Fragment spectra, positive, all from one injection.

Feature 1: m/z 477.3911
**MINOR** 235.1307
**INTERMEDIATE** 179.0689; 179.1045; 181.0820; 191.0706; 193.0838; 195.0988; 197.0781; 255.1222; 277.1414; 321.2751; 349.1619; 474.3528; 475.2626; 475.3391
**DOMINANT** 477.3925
Composition C28H54NaO4+; not identified further. This ion alone may not settle the call. Eluted at 7.1 min.

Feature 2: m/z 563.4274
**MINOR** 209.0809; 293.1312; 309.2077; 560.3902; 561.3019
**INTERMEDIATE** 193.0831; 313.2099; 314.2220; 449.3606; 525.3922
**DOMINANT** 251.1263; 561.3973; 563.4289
Tentative composition C32H60NaO6+. This scan alone may not settle the call. Eluted at 7.1 min.

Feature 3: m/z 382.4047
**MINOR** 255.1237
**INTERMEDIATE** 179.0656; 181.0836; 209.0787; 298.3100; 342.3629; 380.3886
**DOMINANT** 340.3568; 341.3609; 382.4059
Ranked ion formulas (unconfirmed): C25H52NO+ 0.27. Losses from the precursor: C3H6 to 340.3568. Eluted at 7.2 min.

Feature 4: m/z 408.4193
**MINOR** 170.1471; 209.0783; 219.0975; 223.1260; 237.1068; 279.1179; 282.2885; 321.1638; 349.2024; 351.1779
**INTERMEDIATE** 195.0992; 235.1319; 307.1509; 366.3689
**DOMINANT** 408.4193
Tentative composition C27H54NO+. This scan alone may not settle the call. Eluted at 7.2 min.

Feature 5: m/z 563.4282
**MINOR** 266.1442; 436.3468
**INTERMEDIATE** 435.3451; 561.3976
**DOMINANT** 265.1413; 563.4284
C32H60NaO6+; most likely C32H60O6 as [M+Na]+. No structure assigned. This scan alone may not settle the call. (p = 0.72). Eluted at 7.5 min.
Peak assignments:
  563.4284: precursor
  265.1413: C13H22NaO4+

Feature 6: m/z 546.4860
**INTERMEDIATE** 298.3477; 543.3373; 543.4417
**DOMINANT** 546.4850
Tentative composition C33H65NNaO3+. This ion alone may not settle the call. Eluted at 7.8 min.

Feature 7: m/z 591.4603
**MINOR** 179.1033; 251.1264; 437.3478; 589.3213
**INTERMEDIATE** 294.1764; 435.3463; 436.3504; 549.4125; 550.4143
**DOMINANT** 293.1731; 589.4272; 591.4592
Tentative composition C34H64NaO6+. (p = 0.65). Eluted at 7.9 min.
Peak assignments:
  591.4592: precursor
  549.4125: C31H58NaO6+ loss of C3H6
  435.3463: C27H47O4+
  251.1264: C14H19O4+
  179.1033: C9H16NaO2+

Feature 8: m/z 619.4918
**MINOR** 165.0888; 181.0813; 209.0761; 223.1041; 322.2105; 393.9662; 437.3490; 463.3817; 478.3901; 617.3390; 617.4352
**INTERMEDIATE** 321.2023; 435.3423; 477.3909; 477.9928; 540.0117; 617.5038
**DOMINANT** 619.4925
Tentative composition C36H68NaO6+. This scan alone may not settle the call. Eluted at 8.0 min.

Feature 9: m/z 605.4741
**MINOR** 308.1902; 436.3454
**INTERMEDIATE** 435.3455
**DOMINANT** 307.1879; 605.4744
Tentative composition C35H66NaO6+. Eluted at 8.2 min.
Peak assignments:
  605.4744: precursor
  307.1879: C16H28NaO4+

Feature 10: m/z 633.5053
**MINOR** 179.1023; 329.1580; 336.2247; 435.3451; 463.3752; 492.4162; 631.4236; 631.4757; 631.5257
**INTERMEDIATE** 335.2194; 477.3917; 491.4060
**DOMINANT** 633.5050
Tentative composition C37H70NaO6+. Eluted at 8.2 min.
Peak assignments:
  633.5050: precursor
  491.4060: C29H56NaO4+
  335.2194: C18H32NaO4+

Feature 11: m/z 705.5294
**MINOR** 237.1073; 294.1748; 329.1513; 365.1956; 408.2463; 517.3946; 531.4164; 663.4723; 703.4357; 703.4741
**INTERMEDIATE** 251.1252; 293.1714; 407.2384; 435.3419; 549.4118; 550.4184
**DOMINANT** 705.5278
Tentative composition C40H74NaO8+. This scan alone may not settle the call. (p = 0.70). Eluted at 8.3 min.
Peak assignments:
  705.5278: precursor
  435.3419: C25H48NaO4+
  407.2384: C21H36NaO6+
  365.1956: C20H29O6+
  293.1714: C15H26NaO4+
  251.1252: C12H20NaO4+

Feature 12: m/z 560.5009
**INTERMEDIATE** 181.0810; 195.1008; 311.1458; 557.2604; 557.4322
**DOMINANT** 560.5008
Composition C34H67NNaO3+; not identified further. This ion alone may not settle the call. Eluted at 8.6 min.

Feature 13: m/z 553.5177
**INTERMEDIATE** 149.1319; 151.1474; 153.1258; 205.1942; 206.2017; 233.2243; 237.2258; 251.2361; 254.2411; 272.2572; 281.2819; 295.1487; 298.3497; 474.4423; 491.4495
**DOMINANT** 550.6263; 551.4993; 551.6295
Fragments with one fitting formula: 151.1474 C11H19+, 149.1319 C11H17+. Eluted at 8.7 min.

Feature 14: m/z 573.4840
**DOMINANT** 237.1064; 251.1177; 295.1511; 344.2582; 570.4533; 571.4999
Tentative composition C35H66NaO4+. This scan alone may not settle the call. Much of the strong signal is not assigned to this ion. Eluted at 8.7 min.

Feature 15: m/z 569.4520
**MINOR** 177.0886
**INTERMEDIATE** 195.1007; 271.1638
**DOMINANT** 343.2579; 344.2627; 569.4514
Ranked ion formulas (unconfirmed): C32H61N2O6+ 0.40. Eluted at 8.8 min.

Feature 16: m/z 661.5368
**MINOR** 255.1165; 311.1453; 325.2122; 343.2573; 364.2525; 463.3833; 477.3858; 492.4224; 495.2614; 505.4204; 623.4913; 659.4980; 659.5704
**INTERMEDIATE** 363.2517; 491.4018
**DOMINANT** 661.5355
Composition C39H74NaO6+; not identified further. This scan alone may not settle the call. Eluted at 8.9 min.

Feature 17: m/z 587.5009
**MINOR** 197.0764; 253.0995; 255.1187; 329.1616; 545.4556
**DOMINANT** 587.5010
Tentative composition C36H68NaO4+. Eluted at 9.0 min.

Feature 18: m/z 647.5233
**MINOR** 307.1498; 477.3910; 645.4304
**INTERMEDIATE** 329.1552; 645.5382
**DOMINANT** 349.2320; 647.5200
Tentative composition C38H72NaO6+. This scan alone may not settle the call. Eluted at 9.1 min.

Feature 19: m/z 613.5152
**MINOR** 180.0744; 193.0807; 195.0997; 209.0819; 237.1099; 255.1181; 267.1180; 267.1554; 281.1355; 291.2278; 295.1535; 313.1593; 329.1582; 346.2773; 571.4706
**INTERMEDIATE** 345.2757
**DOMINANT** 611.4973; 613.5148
Tentative composition C38H70NaO4+. Class: Fatty Acyls. This ion alone may not settle the call. (p = 0.84). Eluted at 9.2 min.
Peak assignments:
  613.5148: precursor
  571.4706: C35H64NaO4+ loss of C3H6
  345.2757: C21H38NaO2+
  291.2278: C17H32NaO2+
  267.1554: C13H24NaO4+
  237.1099: C11H18NaO4+
  195.0997: C9H16NaO3+

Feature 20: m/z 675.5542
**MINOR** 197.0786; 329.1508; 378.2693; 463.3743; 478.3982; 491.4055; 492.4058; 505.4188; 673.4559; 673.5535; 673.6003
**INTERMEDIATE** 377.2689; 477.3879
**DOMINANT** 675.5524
Tentative composition C40H76NaO6+. This scan alone may not settle the call. Eluted at 9.2 min.

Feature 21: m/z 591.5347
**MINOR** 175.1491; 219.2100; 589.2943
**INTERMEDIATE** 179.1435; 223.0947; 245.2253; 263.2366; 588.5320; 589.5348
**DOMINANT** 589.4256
Composition C38H71O4+; not identified further. Much of the strong signal is not assigned to this ion. Eluted at 9.2 min.

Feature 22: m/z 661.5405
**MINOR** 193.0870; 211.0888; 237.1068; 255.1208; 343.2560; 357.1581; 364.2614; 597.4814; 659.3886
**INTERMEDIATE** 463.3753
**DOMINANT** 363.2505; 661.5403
Tentative composition C39H74NaO6+. Eluted at 9.4 min.
Peak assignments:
  661.5403: precursor
  363.2505: C20H36NaO4+
  255.1208: C11H20NaO5+

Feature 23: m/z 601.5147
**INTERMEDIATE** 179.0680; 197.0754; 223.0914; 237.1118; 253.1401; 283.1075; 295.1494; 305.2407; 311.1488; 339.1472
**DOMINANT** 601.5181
Tentative composition C37H70NaO4+. This ion alone may not settle the call. Eluted at 9.5 min.

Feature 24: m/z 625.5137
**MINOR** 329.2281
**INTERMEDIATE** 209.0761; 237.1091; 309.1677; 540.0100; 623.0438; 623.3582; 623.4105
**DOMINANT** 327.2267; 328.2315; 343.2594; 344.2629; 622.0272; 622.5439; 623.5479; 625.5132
Tentative composition C39H70NaO4+. This ion alone may not settle the call. Eluted at 9.5 min.

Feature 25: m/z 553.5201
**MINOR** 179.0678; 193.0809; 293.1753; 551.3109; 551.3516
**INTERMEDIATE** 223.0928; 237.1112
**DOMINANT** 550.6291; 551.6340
Likely inorganic or metal-containing ion. This scan alone may not settle the call. (p = 0.78). Eluted at 9.6 min.

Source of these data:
Acquired on: maXis
Preparation in this study: Chemically synthesized acyl ester mixtures; LC-MS/MS on Bruker maXis HD Q-ToF, Kinetex polar C18 column, water/acetonitrile with 0.1% formic acid gradient, positive mode.
Run type: standard
Material: synthetic acyl ester mixture with fatty acid C19:0
Method: LC-MS/MS, maXis Q-ToF, positive mode
Project: Synthetic mixtures of acyl esters
Tags: acyl esters, lipid
Accession: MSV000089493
